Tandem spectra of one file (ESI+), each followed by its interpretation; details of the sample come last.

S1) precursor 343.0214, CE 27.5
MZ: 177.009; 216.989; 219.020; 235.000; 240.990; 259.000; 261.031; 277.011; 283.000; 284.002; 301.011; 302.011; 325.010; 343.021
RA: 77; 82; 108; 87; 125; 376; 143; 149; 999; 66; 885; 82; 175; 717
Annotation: Likely metal adduct ion.

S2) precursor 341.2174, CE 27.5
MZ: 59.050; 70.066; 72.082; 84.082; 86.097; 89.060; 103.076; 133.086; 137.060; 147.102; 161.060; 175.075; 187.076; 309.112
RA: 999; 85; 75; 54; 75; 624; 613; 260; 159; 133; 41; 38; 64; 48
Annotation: Fragments with one fitting formula: 147.102 C7H15O3+, 133.086 C6H13O3+, 103.076 C5H11O2+, 89.060 C4H9O2+, 86.097 C5H12N+. Possible markers: 133.086 (polyethylene glycol unit), 89.060 (polyethylene glycol unit).

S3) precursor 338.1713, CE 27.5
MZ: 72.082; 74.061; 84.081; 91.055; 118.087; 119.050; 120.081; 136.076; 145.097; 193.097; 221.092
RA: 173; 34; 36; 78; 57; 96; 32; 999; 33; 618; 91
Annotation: [M+H]+ of C16H23N3O5; a weak lead is Gly-Tyr-Val, CC(C)C(NC(=O)C(Cc1ccc(O)cc1)NC(=O)CN)C(=O)O or something close to it.
Peaks:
m/z 72.082 C4H10N+
m/z 91.055 C7H7+
m/z 118.087 C5H12NO2+
m/z 119.050 C8H7O+
m/z 136.076 C8H10NO+
m/z 193.097 C10H13N2O2+
m/z 221.092 C11H13N2O3+
Ranked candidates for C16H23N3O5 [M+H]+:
Gly-Tyr-Val, CC(C)C(NC(=O)C(Cc1ccc(O)cc1)NC(=O)CN)C(=O)O, p=43%
Tyr-Gly-Val, CC(C)C(NC(=O)CNC(=O)C(N)Cc1ccc(O)cc1)C(=O)O, p=3%
not listed, p=54%

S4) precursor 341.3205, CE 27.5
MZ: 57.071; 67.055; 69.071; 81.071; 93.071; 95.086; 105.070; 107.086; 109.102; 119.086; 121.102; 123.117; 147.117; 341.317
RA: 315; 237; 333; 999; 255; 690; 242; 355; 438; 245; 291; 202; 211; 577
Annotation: Tentative formulas, best first: C25H41+ (score 0.67, explains 76%). Under C25H41+: fragments: 147.117 C11H15+, 123.117 C9H15+, 121.102 C9H13+, 119.086 C9H11+, 109.102 C8H13+, 107.086 C8H11+, 105.070 C8H9+, 95.086 C7H11+, 93.071 C7H9+, 81.071 C6H9+, 69.071 C5H9+, 67.055 C5H7+, 57.071 C4H9+.

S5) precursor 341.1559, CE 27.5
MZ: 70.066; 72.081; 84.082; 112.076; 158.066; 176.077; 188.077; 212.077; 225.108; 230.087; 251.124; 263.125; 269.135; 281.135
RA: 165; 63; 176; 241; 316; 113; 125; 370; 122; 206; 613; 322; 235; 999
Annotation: Neutral losses: C2H4O2 to 281.135. Fragments with one fitting formula: 112.076 C6H10NO+, 84.082 C5H10N+, 72.081 C4H10N+. Possible markers: 84.082 (lysine or pipecolate immonium).

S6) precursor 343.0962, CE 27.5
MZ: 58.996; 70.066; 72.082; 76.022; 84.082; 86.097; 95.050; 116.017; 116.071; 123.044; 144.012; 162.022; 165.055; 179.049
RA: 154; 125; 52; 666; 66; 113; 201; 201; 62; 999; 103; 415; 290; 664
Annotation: Likely formula C14H18N2O6S ([M+H]+, ion C14H19N2O6S+). Class: Carboxylic acids and derivatives.
Peaks:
m/z 58.996 C2H3S+
m/z 70.066 C4H8N+
m/z 72.082 C4H10N+
m/z 76.022 C2H6NS+
m/z 84.082 C5H10N+
m/z 86.097 C5H12N+
m/z 95.050 C6H7O+
m/z 116.017 C4H6NOS+
m/z 116.071 C5H10NO2+
m/z 123.044 C7H7O2+
m/z 144.012 C5H6NO2S+
m/z 162.022 C5H8NO3S+
m/z 165.055 C9H9O3+
m/z 179.049 C5H11N2O3S+

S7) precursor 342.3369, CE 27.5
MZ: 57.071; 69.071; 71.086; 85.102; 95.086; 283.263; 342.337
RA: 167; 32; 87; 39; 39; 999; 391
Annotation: Likely hexadecanoylcholine, CCCCCCCCCCCCCCCC(=O)OCC[N+](C)(C)C or a close isomer (C21H44NO2, [M]+). Class: Organonitrogen compounds.
Peaks:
m/z 57.071 C4H9+
m/z 71.086 C5H11+
m/z 283.263 C18H35O2+ loss of C3H9N
m/z 342.337 C21H44NO2+ precursor
Ranked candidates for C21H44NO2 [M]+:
hexadecanoylcholine, CCCCCCCCCCCCCCCC(=O)OCC[N+](C)(C)C, p=71%
not listed, p=29%

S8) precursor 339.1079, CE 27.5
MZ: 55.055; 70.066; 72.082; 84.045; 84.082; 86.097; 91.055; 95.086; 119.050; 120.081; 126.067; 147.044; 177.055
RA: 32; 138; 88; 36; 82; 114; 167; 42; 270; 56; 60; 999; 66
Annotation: Fragments with one fitting formula: 126.067 C5H8N3O+, 120.081 C8H10N+, 91.055 C7H7+, 86.097 C5H12N+, 72.082 C4H10N+. Possible markers: 91.055 (benzyl or tropylium).

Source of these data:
Species named by the depositors: Lycium chinense
Instrument: Q Exactive
Data set: Reference metabolome of Lycium chinense, several tissues, redundant spectra removed
